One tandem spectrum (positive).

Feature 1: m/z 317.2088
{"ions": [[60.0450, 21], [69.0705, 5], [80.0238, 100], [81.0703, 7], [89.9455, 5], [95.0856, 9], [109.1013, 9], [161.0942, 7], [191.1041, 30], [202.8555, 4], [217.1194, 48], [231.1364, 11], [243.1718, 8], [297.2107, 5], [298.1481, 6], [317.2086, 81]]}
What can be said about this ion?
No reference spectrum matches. No confident formula. Small ions: 109.1013 C8H13+, 95.0856 C7H11+, 81.0703 C6H9+, 69.0705 C5H9+. It comes off at 5.8 min.

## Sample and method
Organism: Euphorbiaceae
Acquired on: Q-Exactive Plus
Preparation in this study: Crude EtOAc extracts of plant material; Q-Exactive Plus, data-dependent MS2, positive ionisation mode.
Method: Q-Exactive Plus, ddMS2, positive mode
Setting: New Caledonia
Extract: ethyl acetate
Material: plant crude extract
Title: New Caledonian Euphorbiaceae part1
